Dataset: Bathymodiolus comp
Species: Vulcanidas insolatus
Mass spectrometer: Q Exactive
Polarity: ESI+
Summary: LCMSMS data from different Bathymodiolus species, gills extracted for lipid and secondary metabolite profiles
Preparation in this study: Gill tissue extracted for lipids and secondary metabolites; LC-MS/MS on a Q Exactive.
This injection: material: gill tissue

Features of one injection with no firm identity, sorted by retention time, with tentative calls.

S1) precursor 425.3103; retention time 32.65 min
**+++, above 25% of base peak** 59.0499 [C3H7O+]
**++, 5-25%** 57.0343 [C3H5O+] 101.0600 [C5H9O2+] 117.0912 [C6H13O2+] 186.9943 365.1913
**+, below 5%** 57.0707 [C4H9+] 71.0860 89.0603 [C4H9O2+ from *COC(C)CO] 95.0860 133.0860 266.2480 319.1404
Result: Likely PPG (7), CC(O)COC(C)COC(C)COC(C)COC(C)COC(C)COC(C)CO (C21H44O8, [M+H]+). Class: Organooxygen compounds.
Possible structures for C21H44O8 [M+H]+ (probability): PPG (7), CC(O)COC(C)COC(C)COC(C)COC(C)COC(C)COC(C)CO: 71% | something else: 29%

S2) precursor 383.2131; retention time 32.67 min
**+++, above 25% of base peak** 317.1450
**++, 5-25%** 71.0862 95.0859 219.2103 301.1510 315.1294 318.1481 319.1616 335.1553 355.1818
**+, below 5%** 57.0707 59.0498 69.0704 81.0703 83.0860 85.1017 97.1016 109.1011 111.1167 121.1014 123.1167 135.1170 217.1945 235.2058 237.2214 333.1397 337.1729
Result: By mass alone: 95.0859 C7H11+, 71.0862 C5H11+. Formula: undetermined. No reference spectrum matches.

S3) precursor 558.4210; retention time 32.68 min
**+++, above 25% of base peak** 59.0499 [C3H7O+] 117.0912 [C6H13O2+]
**++, 5-25%** 57.0343 [C3H5O+] 373.1726
**+, below 5%** 57.0708 85.1023 89.0600 [C4H9O2+] 133.0858 175.1332 253.3168 319.1424 336.8030 345.1063 371.1729 372.1739
Result: [M+NH4]+ of C27H56O10; best candidate, uncertain: PPG (9), CC(O)COC(C)COC(C)COC(C)COC(C)COC(C)COC(C)COC(C)COC(C)CO.
Possible structures for C27H56O10 [M+NH4]+ (probability): PPG (9), CC(O)COC(C)COC(C)COC(C)COC(C)COC(C)COC(C)COC(C)COC(C)CO: 57% | something else: 43%

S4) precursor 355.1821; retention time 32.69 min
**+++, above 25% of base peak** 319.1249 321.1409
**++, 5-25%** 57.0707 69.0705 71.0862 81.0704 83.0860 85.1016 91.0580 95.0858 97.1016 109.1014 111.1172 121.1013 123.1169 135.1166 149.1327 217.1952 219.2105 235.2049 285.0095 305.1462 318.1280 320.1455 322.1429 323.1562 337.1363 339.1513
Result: Losses from the precursor: H2O + NH3 to 320.1455. By mass alone: 149.1327 C11H17+, 123.1169 C9H15+, 121.1013 C9H13+, 111.1172 C8H15+, 109.1014 C8H13+, 97.1016 C7H13+, 95.0858 C7H11+, 85.1016 C6H13+, 83.0860 C6H11+, 81.0704 C6H9+, 71.0862 C5H11+, 69.0705 C5H9+. Formula: undetermined. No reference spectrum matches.

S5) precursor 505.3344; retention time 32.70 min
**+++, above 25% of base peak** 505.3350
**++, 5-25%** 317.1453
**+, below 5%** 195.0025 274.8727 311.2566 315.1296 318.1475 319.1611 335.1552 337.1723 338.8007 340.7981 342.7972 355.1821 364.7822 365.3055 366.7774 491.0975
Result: Ion formula C24H50NaO9+; adduct and structure open. Another ion of the same compound would help confirm this.

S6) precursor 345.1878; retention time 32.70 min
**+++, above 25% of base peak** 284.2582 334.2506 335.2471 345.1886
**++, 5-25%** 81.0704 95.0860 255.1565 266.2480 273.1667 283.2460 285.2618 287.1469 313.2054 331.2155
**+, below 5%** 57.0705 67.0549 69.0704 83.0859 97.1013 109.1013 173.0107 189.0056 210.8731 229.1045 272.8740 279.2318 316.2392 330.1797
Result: By mass alone: 95.0860 C7H11+, 81.0704 C6H9+. Formula: undetermined. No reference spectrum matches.

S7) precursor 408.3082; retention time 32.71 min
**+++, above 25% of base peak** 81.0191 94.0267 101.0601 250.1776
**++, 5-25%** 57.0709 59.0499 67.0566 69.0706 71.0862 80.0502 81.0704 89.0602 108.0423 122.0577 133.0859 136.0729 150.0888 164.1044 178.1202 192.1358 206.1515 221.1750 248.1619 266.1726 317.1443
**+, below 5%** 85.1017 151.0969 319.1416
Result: By mass alone: 133.0859 C6H13O3+, 101.0601 C5H9O2+, 89.0602 C4H9O2+, 81.0704 C6H9+, 80.0502 C5H6N+, 71.0862 C5H11+, 69.0706 C5H9+. Commonly read as 89.0602 (polyethylene glycol unit), though other structures fit. Formula: undetermined. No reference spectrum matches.

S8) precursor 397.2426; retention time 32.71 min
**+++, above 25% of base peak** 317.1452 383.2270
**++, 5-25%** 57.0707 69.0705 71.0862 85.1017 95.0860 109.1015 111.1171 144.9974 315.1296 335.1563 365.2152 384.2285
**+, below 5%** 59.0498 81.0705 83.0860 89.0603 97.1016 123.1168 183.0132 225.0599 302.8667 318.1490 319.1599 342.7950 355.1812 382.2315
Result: By mass alone: 111.1171 C8H15+, 109.1015 C8H13+, 95.0860 C7H11+, 85.1017 C6H13+, 71.0862 C5H11+, 69.0705 C5H9+. Formula: undetermined. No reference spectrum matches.

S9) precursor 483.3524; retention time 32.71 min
**+++, above 25% of base peak** 59.0499 [C3H7O+]
**++, 5-25%** 57.0343 [C3H5O+] 57.0706 [C4H9+] 66.9926 89.0602 [C4H9O2+] 101.0601 [C5H9O2+] 117.0912 [C6H13O2+] 311.2580 342.3088
**+, below 5%** 115.0755 [C6H11O2+] 133.0860 [C6H13O3+] 175.1322 313.2047 319.1418 331.2162 341.3052
Result: Likely PPG (8), CC(O)COC(C)COC(C)COC(C)COC(C)COC(C)COC(C)COC(C)CO or a close isomer (C24H50O9, [M+H]+).
Possible structures for C24H50O9 [M+H]+ (probability): PPG (8), CC(O)COC(C)COC(C)COC(C)COC(C)COC(C)COC(C)COC(C)CO: 21% | CC(O)COC(C)COC(C)COC(C)COCC(C)OCC(C)OCC(C)OCC(C)O: 12% | something else: 67%

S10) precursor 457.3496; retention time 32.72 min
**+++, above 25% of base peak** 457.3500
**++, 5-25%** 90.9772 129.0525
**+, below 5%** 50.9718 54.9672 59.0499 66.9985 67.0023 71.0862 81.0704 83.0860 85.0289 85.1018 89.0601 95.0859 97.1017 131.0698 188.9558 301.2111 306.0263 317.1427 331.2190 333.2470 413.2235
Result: By mass alone: 97.1017 C7H13+, 95.0859 C7H11+, 89.0601 C4H9O2+, 85.1018 C6H13+, 85.0289 C4H5O2+, 83.0860 C6H11+, 81.0704 C6H9+, 71.0862 C5H11+. Formula: undetermined. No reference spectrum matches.

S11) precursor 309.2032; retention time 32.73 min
**+++, above 25% of base peak** 59.0500 [C3H7O+] 309.2036 [precursor]
**++, 5-25%** 57.0343 [C3H5O+] 111.0421 [C4H8NaO2+ (loss of C12H22O2)] 117.0913 [C6H13O2+ (loss of C10H17NaO2)] 181.0859 221.1515 [C12H22NaO2+ (loss of C4H8O2)] 294.8360
**+, below 5%** 57.0706 67.0336 69.0705 81.0703 [C6H9+] 83.0862 95.0859 [C7H11+] 107.0492 [C7H7O+] 111.1172 [C8H15+ (loss of C8H15NaO4)] 149.0598 240.0995
Result: [M+Na]+ of C16H30O4; best candidate, uncertain: 2,2,4-Trimethyl-1,3-pentadienol diisobutyrate, CC(C)C(=O)OCC(C)(C)C(OC(=O)C(C)C)C(C)C.
Possible structures for C16H30O4 [M+Na]+ (probability): 2,2,4-Trimethyl-1,3-pentadienol diisobutyrate, CC(C)C(=O)OCC(C)(C)C(OC(=O)C(C)C)C(C)C: 51% | something else: 49%

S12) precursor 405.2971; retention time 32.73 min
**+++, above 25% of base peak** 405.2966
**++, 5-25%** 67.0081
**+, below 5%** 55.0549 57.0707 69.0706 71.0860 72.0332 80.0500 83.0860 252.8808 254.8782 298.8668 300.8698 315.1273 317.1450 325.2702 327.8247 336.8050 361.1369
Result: Ion formula C23H42NaO4+; adduct and structure open. Another ion of the same compound would help confirm this.

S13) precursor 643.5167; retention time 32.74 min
**+++, above 25% of base peak** 262.2528 [C18H32N+] 500.4827 [C34H62NO+ (loss of C2H10NO4P)] 518.4948 [C34H64NO2+ (loss of C2H8NO3P)]
**++, 5-25%** 81.0706 [C6H9+] 95.0861 [C7H11+] 280.2638 [C18H34NO+] 501.4882
**+, below 5%** 59.0499 67.0550 69.0707 83.0860 89.0603 90.9773 101.0597 109.1018 133.1021 161.8959 256.2641 267.8950 519.4968
Result: Tentatively CCCCCCCCCC=CCCC=CC(O)C(COP(=O)(O)CCN)NC(=O)CCCCCCCCCCCCCCC or a related isomer (C36H71N2O5P, [M+H]+). Class: Sphingolipids.
Possible structures for C36H71N2O5P [M+H]+ (probability): CCCCCCCCCC=CCCC=CC(O)C(COP(=O)(O)CCN)NC(=O)CCCCCCCCCCCCCCC: 38% | something else: 62%

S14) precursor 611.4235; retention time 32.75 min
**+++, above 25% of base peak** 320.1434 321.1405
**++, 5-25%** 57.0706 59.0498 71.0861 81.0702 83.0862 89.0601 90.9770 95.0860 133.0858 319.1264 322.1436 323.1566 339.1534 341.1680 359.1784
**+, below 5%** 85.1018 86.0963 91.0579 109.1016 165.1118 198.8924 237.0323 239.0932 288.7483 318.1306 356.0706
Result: By mass alone: 95.0860 C7H11+, 89.0601 C4H9O2+, 83.0862 C6H11+, 81.0702 C6H9+, 71.0861 C5H11+, 59.0498 C3H7O+, 57.0706 C4H9+. Commonly read as 89.0601 (polyethylene glycol unit), though other structures fit. Formula: undetermined. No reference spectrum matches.

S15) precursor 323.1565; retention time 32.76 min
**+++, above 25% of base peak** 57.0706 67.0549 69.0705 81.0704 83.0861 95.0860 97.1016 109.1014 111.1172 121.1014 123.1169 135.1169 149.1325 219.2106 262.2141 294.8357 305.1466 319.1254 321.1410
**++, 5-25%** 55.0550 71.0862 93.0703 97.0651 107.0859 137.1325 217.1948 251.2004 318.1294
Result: Losses from the precursor: H2O to 305.1466. By mass alone: 137.1325 C10H17+, 135.1169 C10H15+, 123.1169 C9H15+, 121.1014 C9H13+, 111.1172 C8H15+, 109.1014 C8H13+, 107.0859 C8H11+, 97.1016 C7H13+, 97.0651 C6H9O+, 95.0860 C7H11+, 93.0703 C7H9+, 83.0861 C6H11+, 81.0704 C6H9+, 71.0862 C5H11+, 69.0705 C5H9+, 67.0549 C5H7+. Formula: undetermined. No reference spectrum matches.

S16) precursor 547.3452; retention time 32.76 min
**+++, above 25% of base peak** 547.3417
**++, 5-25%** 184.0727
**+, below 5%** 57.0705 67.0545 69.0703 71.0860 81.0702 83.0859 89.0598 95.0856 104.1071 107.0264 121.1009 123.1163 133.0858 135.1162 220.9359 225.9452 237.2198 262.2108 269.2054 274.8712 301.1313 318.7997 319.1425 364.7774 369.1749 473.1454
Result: By mass alone: 133.0858 C6H13O3+, 104.1071 C5H14NO+, 95.0856 C7H11+, 89.0598 C4H9O2+, 83.0859 C6H11+, 81.0702 C6H9+, 71.0860 C5H11+, 69.0703 C5H9+, 67.0545 C5H7+, 57.0705 C4H9+. Commonly read as 133.0858 (polyethylene glycol unit), 104.1071 (choline), 89.0598 (polyethylene glycol unit), though other structures fit. Formula: undetermined. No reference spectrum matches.

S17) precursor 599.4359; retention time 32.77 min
**+++, above 25% of base peak** 59.0499 [C3H7O+] 371.1928 [C15H31O10+]
**++, 5-25%** 57.0342 [C3H5O+] 66.9655 89.0602 [C4H9O2+] 101.0601 [C5H9O2+] 117.0914 [C6H13O2+] 319.1421 333.2478 372.1949 571.0181
**+, below 5%** 51.0345 81.0701 85.1011 90.9771 123.1161 133.0859 149.0236 244.1007 263.9208 317.1454 329.1771 342.2615 347.1880 368.7650 369.1811 461.8345 571.4742
Result: Tentatively CC(O)COC(C)COC(C)COC(C)COC(C)COCC(C)OCC(C)OCC(C)OCC(C)OCC(C)O or a related isomer (C30H62O11, [M+H]+).
Possible structures for C30H62O11 [M+H]+ (probability): PPG (10), CC(O)COC(C)COC(C)COC(C)COC(C)COC(C)COC(C)COC(C)COC(C)COC(C)CO: 30% | CC(O)COC(C)COC(C)COC(C)COC(C)COCC(C)OCC(C)OCC(C)OCC(C)OCC(C)O: 4% | something else: 66%

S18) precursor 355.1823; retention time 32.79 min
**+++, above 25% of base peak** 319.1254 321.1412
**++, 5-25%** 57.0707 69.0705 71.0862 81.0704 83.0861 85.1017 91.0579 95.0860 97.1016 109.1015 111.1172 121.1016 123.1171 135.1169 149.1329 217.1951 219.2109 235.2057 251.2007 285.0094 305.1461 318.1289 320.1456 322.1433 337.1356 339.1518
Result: Losses from the precursor: H2O + NH3 to 320.1456. By mass alone: 149.1329 C11H17+, 135.1169 C10H15+, 123.1171 C9H15+, 121.1016 C9H13+, 111.1172 C8H15+, 109.1015 C8H13+, 97.1016 C7H13+, 95.0860 C7H11+, 85.1017 C6H13+, 83.0861 C6H11+, 81.0704 C6H9+, 71.0862 C5H11+, 69.0705 C5H9+. Formula: undetermined. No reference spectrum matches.

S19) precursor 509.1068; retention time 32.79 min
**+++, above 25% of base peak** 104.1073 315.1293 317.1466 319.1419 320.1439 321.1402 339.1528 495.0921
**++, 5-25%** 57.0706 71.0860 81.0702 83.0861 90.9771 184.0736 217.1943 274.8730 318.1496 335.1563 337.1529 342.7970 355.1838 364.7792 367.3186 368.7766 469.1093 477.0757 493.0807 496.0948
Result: By mass alone: 104.1073 C5H14NO+, 83.0861 C6H11+, 81.0702 C6H9+, 71.0860 C5H11+. Commonly read as 104.1073 (choline), though other structures fit. Formula: undetermined. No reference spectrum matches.
